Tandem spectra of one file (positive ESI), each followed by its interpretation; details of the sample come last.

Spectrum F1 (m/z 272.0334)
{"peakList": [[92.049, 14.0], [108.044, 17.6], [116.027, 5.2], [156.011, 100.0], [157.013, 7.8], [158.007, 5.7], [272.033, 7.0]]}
Candidate ion formulas, none certain: C9H10N3O5S+ (86% of fragment height). Top candidate: [M+H]+ of C9H9N3O5S. Under C9H10N3O5S+: fragments: 156.011 C6H6NO2S+, 116.027 C3H6N3S+, 108.044 C6H6NO+, 92.049 C6H6N+. Elutes at 2.7 min.

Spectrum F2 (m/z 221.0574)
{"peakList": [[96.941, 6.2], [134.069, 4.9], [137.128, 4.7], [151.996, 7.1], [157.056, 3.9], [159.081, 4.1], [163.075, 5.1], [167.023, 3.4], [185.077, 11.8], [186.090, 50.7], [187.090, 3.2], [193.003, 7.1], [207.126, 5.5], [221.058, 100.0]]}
Likely formula C10H9ClN4 ([M+H]+, ion C10H10ClN4+). This scan alone may not settle the call. Elutes at 2.2 min.
Structure candidates for C10H9ClN4 [M+H]+, most likely first: 4-N-(6-chloropyridazin-3-yl)benzene-1,4-diamine, Nc1ccc(Nc2ccc(Cl)nn2)cc1, p=0.23 | 4-N-(5-chloropyrimidin-2-yl)benzene-1,4-diamine, Nc1ccc(Nc2ncc(Cl)cn2)cc1, p=0.03 | Nc1ccc(Nc2nccc(Cl)n2)cc1 (in silico), p=0.03 | not listed, p=0.71
Peak formulas, by exact mass: 221.058 C10H10ClN4+ precursor | 186.090 C10H10N4+•

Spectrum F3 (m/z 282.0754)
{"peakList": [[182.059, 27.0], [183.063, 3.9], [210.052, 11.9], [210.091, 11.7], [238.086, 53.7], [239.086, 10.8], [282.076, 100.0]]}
Ion formula probably C16H12NO4+. This scan alone may not settle the call. Elutes at 2.1 min.
Peak formulas, by exact mass: 282.076 C16H12NO4+ precursor | 238.086 C15H12NO2+ loss of CO2 | 210.091 C14H12NO+ loss of C2O3 | 182.059 C12H8NO+

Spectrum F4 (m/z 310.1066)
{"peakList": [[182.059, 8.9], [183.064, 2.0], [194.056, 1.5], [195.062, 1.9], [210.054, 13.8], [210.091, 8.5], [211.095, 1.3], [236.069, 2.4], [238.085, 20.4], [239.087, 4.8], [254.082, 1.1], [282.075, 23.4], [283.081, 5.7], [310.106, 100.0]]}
Ion formula probably C18H16NO4+. Elutes at 2.8 min.
Peak formulas, by exact mass: 310.106 C18H16NO4+ precursor | 282.075 C16H12NO4+ loss of C2H4 | 254.082 C15H12NO3+ loss of C3H4O | 238.085 C15H12NO2+ loss of C3H4O2 | 236.069 C15H10NO2+ loss of C3H6O2 | 210.091 C14H12NO+ | 210.054 C13H8NO2+ | 182.059 C12H8NO+

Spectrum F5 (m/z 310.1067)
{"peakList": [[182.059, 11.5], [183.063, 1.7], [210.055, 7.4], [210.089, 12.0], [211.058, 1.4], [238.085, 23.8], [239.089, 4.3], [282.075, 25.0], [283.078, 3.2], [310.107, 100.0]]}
Ion formula probably C18H16NO4+. Elutes at 2.8 min.
Peak formulas, by exact mass: 310.107 C18H16NO4+ precursor | 282.075 C16H12NO4+ loss of C2H4 | 238.085 C15H12NO2+ loss of C3H4O2 | 210.055 C13H8NO2+ | 182.059 C12H8NO+

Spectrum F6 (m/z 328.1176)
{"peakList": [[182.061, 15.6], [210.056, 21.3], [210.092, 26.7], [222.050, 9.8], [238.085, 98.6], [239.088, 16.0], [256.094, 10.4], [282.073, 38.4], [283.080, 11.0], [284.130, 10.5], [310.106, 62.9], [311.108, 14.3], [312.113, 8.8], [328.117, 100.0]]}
Likely formula C18H17NO5 ([M+H]+, ion C18H18NO5+). This scan alone may not settle the call. Elutes at 2.7 min.
Peak formulas, by exact mass: 328.117 C18H18NO5+ precursor | 310.106 C18H16NO4+ loss of H2O | 238.085 C15H12NO2+ loss of C3H6O3 | 210.092 C14H12NO+

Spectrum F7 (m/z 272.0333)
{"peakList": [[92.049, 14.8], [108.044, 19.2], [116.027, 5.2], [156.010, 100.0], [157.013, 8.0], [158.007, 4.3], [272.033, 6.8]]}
Candidate ion formulas, none certain: C9H10N3O5S+ (96% of fragment height). Top candidate: [M+H]+ of C9H9N3O5S. Under C9H10N3O5S+: fragments: 158.007 C5H4NO5+, 156.010 C6H6NO2S+, 116.027 C3H6N3S+, 108.044 C6H6NO+, 92.049 C6H6N+. Elutes at 2.8 min.

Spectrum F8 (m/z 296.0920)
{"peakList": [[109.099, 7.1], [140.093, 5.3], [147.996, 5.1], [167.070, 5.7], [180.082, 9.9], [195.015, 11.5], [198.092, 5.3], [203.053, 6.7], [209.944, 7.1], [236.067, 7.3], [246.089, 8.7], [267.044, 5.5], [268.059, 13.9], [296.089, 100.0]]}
Ion formula probably C17H14NO4+. Elutes at 2.5 min.

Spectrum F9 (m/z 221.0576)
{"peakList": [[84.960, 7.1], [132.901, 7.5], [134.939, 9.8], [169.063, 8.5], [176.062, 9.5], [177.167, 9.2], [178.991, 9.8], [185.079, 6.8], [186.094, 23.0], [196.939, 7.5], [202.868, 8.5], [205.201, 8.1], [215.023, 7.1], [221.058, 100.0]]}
Composition C10H10ClN4+; not identified further. This scan alone may not settle the call. Elutes at 2.2 min.

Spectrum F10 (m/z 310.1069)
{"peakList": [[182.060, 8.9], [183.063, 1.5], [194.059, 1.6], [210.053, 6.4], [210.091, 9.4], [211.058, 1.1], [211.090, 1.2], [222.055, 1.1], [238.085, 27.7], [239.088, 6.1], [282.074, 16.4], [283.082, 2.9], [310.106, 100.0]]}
Ion formula probably C18H16NO4+. Elutes at 2.8 min.
Peak formulas, by exact mass: 310.106 C18H16NO4+ precursor | 283.082 C16H13NO4+• | 282.074 C16H12NO4+ loss of C2H4 | 238.085 C15H12NO2+ loss of C3H4O2 | 222.055 C14H8NO2+ loss of C4H8O2 | 210.091 C14H12NO+ | 210.053 C13H8NO2+ | 194.059 C13H8NO+ | 182.060 C12H8NO+

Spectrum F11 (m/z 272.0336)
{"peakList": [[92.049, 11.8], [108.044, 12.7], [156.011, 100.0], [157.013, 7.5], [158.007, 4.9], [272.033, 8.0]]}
Candidate ion formulas, none certain: C9H10N3O5S+ (96% of fragment height). Top candidate: [M+H]+ of C9H9N3O5S. Under C9H10N3O5S+: assigned ions: 158.007 C5H4NO5+, 156.011 C6H6NO2S+, 108.044 C6H6NO+, 92.049 C6H6N+. Elutes at 2.8 min.

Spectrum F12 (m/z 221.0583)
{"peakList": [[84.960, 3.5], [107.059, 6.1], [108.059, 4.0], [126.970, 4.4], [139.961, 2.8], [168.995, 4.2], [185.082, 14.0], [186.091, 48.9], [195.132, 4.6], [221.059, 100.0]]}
Composition C10H10ClN4+; not identified further. This scan alone may not settle the call. Elutes at 2.2 min.

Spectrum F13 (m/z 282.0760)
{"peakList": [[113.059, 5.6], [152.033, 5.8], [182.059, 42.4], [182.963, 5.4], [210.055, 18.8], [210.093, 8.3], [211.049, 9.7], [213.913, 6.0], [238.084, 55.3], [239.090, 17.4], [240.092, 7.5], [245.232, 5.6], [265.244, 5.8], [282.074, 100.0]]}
Composition C16H12NO4+; not identified further. This scan alone may not settle the call. Elutes at 2.0 min.

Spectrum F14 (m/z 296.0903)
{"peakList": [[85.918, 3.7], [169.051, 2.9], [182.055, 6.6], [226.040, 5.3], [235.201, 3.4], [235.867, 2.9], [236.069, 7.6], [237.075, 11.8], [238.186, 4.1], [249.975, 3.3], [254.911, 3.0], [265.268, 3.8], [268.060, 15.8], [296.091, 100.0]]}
Ion formula probably C17H14NO4+. This scan alone may not settle the call. Elutes at 2.5 min.

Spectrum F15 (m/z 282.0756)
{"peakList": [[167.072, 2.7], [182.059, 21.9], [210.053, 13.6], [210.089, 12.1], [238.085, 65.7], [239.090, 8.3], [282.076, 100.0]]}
Likely formula C16H11NO4 ([M+H]+, ion C16H12NO4+). This scan alone may not settle the call. Elutes at 2.0 min.
Peak formulas, by exact mass: 282.076 C16H12NO4+ precursor | 238.085 C15H12NO2+ loss of CO2 | 182.059 C12H8NO+

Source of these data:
Study organism: Homo sapiens
Acquired on: maXis
Study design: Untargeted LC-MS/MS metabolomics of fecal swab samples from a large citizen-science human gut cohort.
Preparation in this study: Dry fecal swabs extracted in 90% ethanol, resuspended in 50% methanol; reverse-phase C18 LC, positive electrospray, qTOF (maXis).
Dataset: AmericanGut3K dataset
